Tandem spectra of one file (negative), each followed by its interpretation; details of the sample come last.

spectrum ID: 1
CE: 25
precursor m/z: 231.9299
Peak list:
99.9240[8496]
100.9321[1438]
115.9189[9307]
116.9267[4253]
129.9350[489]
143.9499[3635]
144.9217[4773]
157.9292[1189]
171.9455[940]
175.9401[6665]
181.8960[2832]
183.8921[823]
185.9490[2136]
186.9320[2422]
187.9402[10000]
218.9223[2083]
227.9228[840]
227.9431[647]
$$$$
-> Likely inorganic or metal-containing ion. (p = 0.80). RT 247 s.

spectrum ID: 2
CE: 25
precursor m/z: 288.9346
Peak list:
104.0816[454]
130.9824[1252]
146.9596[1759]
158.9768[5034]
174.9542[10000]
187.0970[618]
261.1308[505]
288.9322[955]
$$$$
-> Likely inorganic or metal-containing ion. (p = 0.80). RT 243 s.

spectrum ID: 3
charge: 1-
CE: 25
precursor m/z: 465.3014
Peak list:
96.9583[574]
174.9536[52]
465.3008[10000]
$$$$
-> Ion formula probably C27H45O4S-. A better scan would help confirm this. RT 250 s.

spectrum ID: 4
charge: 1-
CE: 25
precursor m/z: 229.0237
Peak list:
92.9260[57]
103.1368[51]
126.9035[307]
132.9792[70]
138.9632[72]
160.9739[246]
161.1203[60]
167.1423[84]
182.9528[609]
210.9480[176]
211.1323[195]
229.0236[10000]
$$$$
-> Likely inorganic or metal-containing ion. (p = 0.80). RT 248 s.

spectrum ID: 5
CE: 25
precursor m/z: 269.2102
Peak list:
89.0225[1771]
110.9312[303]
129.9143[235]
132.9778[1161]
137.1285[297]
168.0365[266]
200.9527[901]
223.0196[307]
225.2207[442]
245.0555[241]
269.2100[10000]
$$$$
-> Ion formula probably C16H29O3-. A better scan would help confirm this. RT 231 s.

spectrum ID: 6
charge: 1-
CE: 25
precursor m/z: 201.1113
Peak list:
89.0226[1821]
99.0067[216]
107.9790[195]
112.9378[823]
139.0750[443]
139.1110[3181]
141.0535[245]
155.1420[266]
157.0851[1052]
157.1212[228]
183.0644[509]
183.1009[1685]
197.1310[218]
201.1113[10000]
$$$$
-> Ion formula probably C10H17O4-. (p = 0.69). RT 240 s.
Annotated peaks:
- m/z 139.0750 C8H11O2- (loss of C2H6O2)
- m/z 139.1110 C9H15O- (loss of CH2O3)
- m/z 157.0851 C8H13O3- (loss of C2H4O)
- m/z 157.1212 C9H17O2- (loss of CO2)
- m/z 183.1009 C10H15O3- (loss of H2O)
- m/z 201.1113 C10H17O4- precursor

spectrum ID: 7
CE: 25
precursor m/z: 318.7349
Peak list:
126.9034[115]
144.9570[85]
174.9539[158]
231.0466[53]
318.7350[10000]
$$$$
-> Likely inorganic or metal-containing ion. (p = 0.80). RT 240 s.

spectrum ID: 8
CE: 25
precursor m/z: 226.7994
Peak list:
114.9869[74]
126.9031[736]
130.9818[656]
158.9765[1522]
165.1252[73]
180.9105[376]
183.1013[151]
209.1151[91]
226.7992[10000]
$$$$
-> Likely inorganic or metal-containing ion. (p = 0.80). RT 252 s.

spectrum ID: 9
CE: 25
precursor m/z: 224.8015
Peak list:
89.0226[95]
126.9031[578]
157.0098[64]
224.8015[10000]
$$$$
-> Likely inorganic or metal-containing ion. A better scan would help confirm this. (p = 0.78). RT 251 s.

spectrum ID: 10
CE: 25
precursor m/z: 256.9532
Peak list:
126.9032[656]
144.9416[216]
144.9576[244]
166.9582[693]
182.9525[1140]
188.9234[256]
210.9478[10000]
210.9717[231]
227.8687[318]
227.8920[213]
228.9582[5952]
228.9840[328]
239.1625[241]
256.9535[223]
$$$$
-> Likely inorganic or metal-containing ion. (p = 0.80). RT 239 s.

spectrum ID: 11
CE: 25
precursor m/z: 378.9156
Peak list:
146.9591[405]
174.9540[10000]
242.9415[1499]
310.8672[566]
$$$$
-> Likely inorganic or metal-containing ion. (p = 0.80). RT 232 s.

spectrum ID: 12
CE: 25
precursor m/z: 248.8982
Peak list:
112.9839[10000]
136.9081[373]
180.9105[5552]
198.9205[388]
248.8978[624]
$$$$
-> Likely inorganic or metal-containing ion. (p = 0.80) The spectrum may be mixed. RT 244 s.

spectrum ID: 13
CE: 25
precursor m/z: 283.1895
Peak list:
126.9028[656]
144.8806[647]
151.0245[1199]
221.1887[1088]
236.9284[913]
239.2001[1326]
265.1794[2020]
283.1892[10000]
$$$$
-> Ion formula probably C16H27O4-. (p = 0.87). RT 237 s.
Annotated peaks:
- m/z 221.1887 C15H25O- (loss of CH2O3)
- m/z 239.2001 C15H27O2- (loss of CO2)
- m/z 265.1794 C16H25O3- (loss of H2O)
- m/z 283.1892 C16H27O4- precursor

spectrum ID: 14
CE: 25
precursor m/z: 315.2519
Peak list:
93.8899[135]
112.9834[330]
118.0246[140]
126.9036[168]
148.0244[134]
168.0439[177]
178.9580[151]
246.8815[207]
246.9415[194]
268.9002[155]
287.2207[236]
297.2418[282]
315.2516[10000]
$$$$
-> Ion formula probably C18H35O4-. A better scan would help confirm this. RT 243 s.

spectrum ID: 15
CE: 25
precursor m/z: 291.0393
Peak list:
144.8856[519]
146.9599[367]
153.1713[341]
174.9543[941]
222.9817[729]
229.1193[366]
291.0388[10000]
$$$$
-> Likely inorganic or metal-containing ion. (p = 0.65). RT 249 s.

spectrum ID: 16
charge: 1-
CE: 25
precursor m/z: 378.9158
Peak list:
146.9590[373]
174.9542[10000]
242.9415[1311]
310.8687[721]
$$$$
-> Likely inorganic or metal-containing ion. (p = 0.80). RT 253 s.

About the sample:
Species: Mus musculus
Mass spectrometer: Thermo Q Exactive Plus Orbitrap
This injection: genotype: LBP overexpression knock-in (LBP KI/KI); material: liver; treatment: high-fat diet; time: 16 weeks; method: negative mode, reversed phase C18; chromatography: Reversed phase; ACQUITY UPLC CSH C18 (100 x 2.1mm,1.7um)
Data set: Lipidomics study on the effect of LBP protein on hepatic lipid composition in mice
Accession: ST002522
